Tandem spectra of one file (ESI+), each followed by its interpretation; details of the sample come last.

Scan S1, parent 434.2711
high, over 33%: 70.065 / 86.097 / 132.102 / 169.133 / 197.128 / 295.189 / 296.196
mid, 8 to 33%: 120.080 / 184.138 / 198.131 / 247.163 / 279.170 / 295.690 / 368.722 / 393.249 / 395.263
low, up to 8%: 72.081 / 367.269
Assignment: Fragments with one fitting formula: 120.080 C8H10N+, 86.097 C5H12N+, 72.081 C4H10N+, 70.065 C4H8N+. Possible markers: 120.080 (phenylalanine immonium), 86.097 (leucine or isoleucine immonium), 70.065 (proline immonium). No confident formula. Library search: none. Eluted at 442 s.

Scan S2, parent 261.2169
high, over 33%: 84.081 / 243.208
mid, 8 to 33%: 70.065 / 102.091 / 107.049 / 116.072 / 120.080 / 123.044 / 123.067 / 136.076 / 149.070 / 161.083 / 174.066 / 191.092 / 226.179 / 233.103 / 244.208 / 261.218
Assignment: Likely formula C13H28N2O3 ([M+H]+, ion C13H29N2O3+). Eluted at 84 s.
Assigned peaks: 261.218 C13H29N2O3+ precursor; 243.208 C13H27N2O2+ (H2O lost); 226.179 C13H24NO2+ (H2O + NH3 lost); 136.076 C8H10NO+; 123.067 C7H9NO+•; 123.044 C7H7O2+; 120.080 C8H10N+; 107.049 C7H7O+; 102.091 C5H12NO+; 84.081 C5H10N+; 70.065 C4H8N+

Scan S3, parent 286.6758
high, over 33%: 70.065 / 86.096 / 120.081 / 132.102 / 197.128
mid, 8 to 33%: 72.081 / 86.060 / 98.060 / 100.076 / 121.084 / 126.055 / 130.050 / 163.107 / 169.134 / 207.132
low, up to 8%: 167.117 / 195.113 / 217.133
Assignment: Fragments with one fitting formula: 86.096 C5H12N+, 86.060 C4H8NO+, 72.081 C4H10N+, 70.065 C4H8N+. Possible markers: 86.096 (leucine or isoleucine immonium), 70.065 (proline immonium). No confident formula. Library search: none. Eluted at 364 s.

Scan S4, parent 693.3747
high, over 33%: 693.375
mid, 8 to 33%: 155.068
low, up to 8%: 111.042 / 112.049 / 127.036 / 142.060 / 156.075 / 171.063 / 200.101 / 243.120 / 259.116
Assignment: Fragments with one fitting formula: 142.060 C5H8N3O2+. Formula candidates: C42H54NaO7+ 0.12. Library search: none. Eluted at 843 s.

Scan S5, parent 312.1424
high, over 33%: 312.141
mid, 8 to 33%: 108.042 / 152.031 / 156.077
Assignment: Likely formula C13H23NO6 ([M+Na]+, ion C13H23NNaO6+). This ion alone may not settle the call. Eluted at 312 s.
Assigned peaks: 312.141 C13H23NNaO6+ precursor; 152.031 C5H7NNaO3+; 108.042 C4H7NNaO+

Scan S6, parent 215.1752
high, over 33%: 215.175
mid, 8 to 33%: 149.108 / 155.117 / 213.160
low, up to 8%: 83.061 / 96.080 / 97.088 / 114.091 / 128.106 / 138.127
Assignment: Likely formula C11H22N2O2 ([M+H]+, ion C11H23N2O2+). Eluted at 242 s.
Assigned peaks: 215.175 C11H23N2O2+ precursor; 155.117 C8H15N2O+ (C3H8O lost); 149.108 C9H13N2+ (C2H10O2 lost); 138.127 C9H16N+ (C2H7NO2 lost); 114.091 C6H12NO+; 96.080 C6H10N+; 83.061 C4H7N2+

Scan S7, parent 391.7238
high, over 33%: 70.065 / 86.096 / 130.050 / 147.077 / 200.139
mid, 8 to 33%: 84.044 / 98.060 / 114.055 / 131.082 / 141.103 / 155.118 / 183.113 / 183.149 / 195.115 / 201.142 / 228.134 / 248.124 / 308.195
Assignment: Fragments with one fitting formula: 141.103 C7H13N2O+, 130.050 C5H8NO3+, 114.055 C5H8NO2+, 86.096 C5H12N+, 84.044 C4H6NO+, 70.065 C4H8N+. Possible markers: 86.096 (leucine or isoleucine immonium), 84.044 (glutamate or glutamine fragment), 70.065 (proline immonium). No confident formula. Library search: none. Eluted at 270 s.

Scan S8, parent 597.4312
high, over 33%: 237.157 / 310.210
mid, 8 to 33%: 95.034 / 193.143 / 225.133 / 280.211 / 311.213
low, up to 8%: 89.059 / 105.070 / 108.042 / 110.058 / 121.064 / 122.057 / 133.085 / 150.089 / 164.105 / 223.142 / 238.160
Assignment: Fragments with one fitting formula: 105.070 C8H9+, 95.034 C3H3N4+. No confident formula. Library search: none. Eluted at 615 s.

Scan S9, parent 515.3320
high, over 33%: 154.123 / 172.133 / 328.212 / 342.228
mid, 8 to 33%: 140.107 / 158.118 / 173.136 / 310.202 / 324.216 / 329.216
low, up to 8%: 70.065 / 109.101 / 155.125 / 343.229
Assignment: Likely formula C26H46N2O8 ([M+H]+, ion C26H47N2O8+). Eluted at 451 s.
Assigned peaks: 342.228 C18H32NO5+; 328.212 C17H30NO5+; 324.216 C18H30NO4+; 310.202 C17H28NO4+; 172.133 C9H18NO2+; 158.118 C8H16NO2+; 154.123 C9H16NO+; 140.107 C8H14NO+; 109.101 C8H13+; 70.065 C4H8N+

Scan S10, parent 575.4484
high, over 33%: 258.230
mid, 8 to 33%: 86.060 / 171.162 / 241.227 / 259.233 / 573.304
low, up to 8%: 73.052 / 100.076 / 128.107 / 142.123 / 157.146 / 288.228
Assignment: Fragments with one fitting formula: 128.107 C7H14NO+, 86.060 C4H8NO+. No confident formula. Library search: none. Eluted at 615 s.

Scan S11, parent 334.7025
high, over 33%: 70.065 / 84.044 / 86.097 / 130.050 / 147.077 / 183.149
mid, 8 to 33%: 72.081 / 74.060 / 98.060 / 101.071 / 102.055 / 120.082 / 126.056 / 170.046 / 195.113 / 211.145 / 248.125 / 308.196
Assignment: Fragments with one fitting formula: 130.050 C5H8NO3+, 126.056 C6H8NO2+, 102.055 C4H8NO2+, 101.071 C4H9N2O+, 98.060 C5H8NO+, 86.097 C5H12N+, 84.044 C4H6NO+, 74.060 C3H8NO+, 72.081 C4H10N+, 70.065 C4H8N+. Possible markers: 86.097 (leucine or isoleucine immonium), 84.044 (glutamate or glutamine fragment), 70.065 (proline immonium). No confident formula. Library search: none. Eluted at 260 s.

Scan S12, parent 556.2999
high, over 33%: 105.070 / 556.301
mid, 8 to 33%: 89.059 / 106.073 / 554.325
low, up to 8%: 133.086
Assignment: Fragments with one fitting formula: 105.070 C8H9+, 89.059 C4H9O2+. No confident formula. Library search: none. Eluted at 820 s.

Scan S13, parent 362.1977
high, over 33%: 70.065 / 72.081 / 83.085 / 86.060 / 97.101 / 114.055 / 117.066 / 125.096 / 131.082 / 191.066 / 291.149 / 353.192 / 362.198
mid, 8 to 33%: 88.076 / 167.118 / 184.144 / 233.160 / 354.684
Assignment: Fragments with one fitting formula: 167.118 C9H15N2O+, 125.096 C8H13O+, 114.055 C5H8NO2+, 97.101 C7H13+, 88.076 C4H10NO+, 86.060 C4H8NO+, 83.085 C6H11+, 72.081 C4H10N+, 70.065 C4H8N+. Possible markers: 70.065 (proline immonium). No confident formula. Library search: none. Eluted at 273 s.

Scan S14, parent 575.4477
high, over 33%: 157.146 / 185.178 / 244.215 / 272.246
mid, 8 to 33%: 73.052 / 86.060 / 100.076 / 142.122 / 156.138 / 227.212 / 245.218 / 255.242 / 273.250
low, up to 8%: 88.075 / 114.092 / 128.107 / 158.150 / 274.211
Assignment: Fragments with one fitting formula: 114.092 C6H12NO+, 88.075 C4H10NO+, 86.060 C4H8NO+. No confident formula. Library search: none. Eluted at 678 s.

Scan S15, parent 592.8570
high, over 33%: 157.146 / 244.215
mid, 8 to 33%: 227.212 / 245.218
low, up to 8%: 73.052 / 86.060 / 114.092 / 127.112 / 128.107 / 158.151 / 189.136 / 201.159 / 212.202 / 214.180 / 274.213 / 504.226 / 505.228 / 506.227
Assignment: Fragments with one fitting formula: 127.112 C8H15O+, 114.092 C6H12NO+, 86.060 C4H8NO+. No confident formula. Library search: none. Eluted at 1124 s.

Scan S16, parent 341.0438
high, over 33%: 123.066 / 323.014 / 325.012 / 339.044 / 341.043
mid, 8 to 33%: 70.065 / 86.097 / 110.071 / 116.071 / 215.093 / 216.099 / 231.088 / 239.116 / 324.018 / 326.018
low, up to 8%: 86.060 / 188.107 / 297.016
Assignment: Fragments with one fitting formula: 116.071 C5H10NO2+, 86.097 C5H12N+, 86.060 C4H8NO+, 70.065 C4H8N+. Possible markers: 86.097 (leucine or isoleucine immonium), 70.065 (proline immonium). No confident formula. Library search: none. Eluted at 299 s.

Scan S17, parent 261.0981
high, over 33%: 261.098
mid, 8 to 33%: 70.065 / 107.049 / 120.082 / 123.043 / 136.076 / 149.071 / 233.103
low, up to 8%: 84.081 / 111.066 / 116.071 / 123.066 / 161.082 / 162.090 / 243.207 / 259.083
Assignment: Likely formula C12H12N4O3 ([M+H]+, ion C12H13N4O3+). Eluted at 94 s.
Assigned peaks: 261.098 C12H13N4O3+ precursor; 233.103 C11H13N4O2+ (CO lost); 162.090 C10H12NO+ (C2HN3O2 lost); 161.082 C8H9N4+; 149.071 C8H9N2O+; 136.076 C8H10NO+; 123.066 C5H7N4+; 123.043 C5H5N3O+•; 111.066 C4H7N4+; 107.049 C7H7O+; 70.065 C4H8N+

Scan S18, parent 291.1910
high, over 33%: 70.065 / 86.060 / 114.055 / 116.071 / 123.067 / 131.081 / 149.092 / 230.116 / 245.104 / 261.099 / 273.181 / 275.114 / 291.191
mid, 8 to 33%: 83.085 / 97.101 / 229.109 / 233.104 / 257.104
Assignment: Likely formula C13H26N2O5 ([M+H]+, ion C13H27N2O5+). Eluted at 215 s.
Assigned peaks: 291.191 C13H27N2O5+ precursor; 273.181 C13H25N2O4+ (H2O lost); 149.092 C5H13N2O3+; 131.081 C5H11N2O2+; 116.071 C5H10NO2+; 114.055 C5H8NO2+; 97.101 C7H13+; 86.060 C4H8NO+; 83.085 C6H11+; 70.065 C4H8N+

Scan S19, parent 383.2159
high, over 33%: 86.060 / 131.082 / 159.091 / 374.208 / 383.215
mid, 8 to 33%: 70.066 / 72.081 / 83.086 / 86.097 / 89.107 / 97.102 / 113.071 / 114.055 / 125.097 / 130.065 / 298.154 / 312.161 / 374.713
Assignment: Fragments with one fitting formula: 159.091 C10H11N2+, 130.065 C9H8N+, 125.097 C8H13O+, 114.055 C5H8NO2+, 113.071 C5H9N2O+, 97.102 C7H13+, 89.107 C4H13N2+, 86.097 C5H12N+, 86.060 C4H8NO+, 83.086 C6H11+, 72.081 C4H10N+, 70.066 C4H8N+. Possible markers: 159.091 (tryptophan immonium), 130.065 (indole methylene), 86.097 (leucine or isoleucine immonium). Formula candidates: C19H31N2O6+ 0.08. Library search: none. Eluted at 335 s.

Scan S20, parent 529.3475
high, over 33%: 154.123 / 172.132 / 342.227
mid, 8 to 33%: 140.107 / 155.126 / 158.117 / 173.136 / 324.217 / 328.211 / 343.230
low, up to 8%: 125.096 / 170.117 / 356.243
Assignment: Ion formula probably C27H49N2O8+. Eluted at 477 s.
Assigned peaks: 356.243 C19H34NO5+; 342.227 C18H32NO5+; 328.211 C17H30NO5+; 324.217 C18H30NO4+; 172.132 C9H18NO2+; 170.117 C9H16NO2+; 158.117 C8H16NO2+; 154.123 C9H16NO+; 140.107 C8H14NO+; 125.096 C8H13O+

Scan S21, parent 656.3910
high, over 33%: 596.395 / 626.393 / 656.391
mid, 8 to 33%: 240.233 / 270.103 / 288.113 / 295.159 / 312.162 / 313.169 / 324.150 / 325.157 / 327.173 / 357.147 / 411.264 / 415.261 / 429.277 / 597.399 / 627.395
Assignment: Formula candidates: C34H59NO9P+ 0.25. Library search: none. Eluted at 1171 s.

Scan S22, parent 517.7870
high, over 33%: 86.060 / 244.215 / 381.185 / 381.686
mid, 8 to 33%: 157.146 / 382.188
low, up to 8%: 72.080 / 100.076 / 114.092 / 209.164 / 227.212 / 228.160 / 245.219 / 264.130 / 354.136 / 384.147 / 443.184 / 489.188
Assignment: Fragments with one fitting formula: 86.060 C4H8NO+, 72.080 C4H10N+. No confident formula. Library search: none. Eluted at 480 s.

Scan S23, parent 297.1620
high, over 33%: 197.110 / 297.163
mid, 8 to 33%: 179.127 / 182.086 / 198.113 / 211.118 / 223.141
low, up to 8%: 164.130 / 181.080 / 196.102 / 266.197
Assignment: Ion formula probably C15H25N2O2S+. Eluted at 673 s.
Assigned peaks: 297.163 C15H25N2O2S+ precursor; 197.110 C10H17N2S+; 182.086 C9H14N2S+•; 181.080 C9H13N2S+

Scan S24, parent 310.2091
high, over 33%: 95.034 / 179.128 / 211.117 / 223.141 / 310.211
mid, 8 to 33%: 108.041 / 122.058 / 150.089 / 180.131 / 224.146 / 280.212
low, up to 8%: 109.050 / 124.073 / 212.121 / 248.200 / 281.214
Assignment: Ion formula probably C14H29N3NaO3+. This ion alone may not settle the call. Eluted at 608 s.
Assigned peaks: 310.211 C14H29N3NaO3+ precursor; 223.141 C10H20N2NaO2+ (C4H9NO lost); 150.089 C7H13NNaO+; 124.073 C5H11NNaO+; 122.058 C5H9NNaO+; 108.041 C4H7NNaO+

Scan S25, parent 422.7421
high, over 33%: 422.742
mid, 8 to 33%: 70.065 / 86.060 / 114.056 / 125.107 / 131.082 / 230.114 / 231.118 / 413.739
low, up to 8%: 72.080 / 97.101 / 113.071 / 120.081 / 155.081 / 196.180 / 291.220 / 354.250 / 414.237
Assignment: Fragments with one fitting formula: 125.107 C7H13N2+, 120.081 C8H10N+, 114.056 C5H8NO2+, 113.071 C5H9N2O+, 97.101 C7H13+, 86.060 C4H8NO+, 72.080 C4H10N+, 70.065 C4H8N+. Possible markers: 120.081 (phenylalanine immonium), 70.065 (proline immonium). No confident formula. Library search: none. Eluted at 320 s.

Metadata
Organism: Burkholderia cenocepacia
MS platform: impact II
Sample: medium: M9 minimal medium; strain: K56-2; extract: C18 SPE; genotype: wild type; method: positive mode, impact II
Dataset: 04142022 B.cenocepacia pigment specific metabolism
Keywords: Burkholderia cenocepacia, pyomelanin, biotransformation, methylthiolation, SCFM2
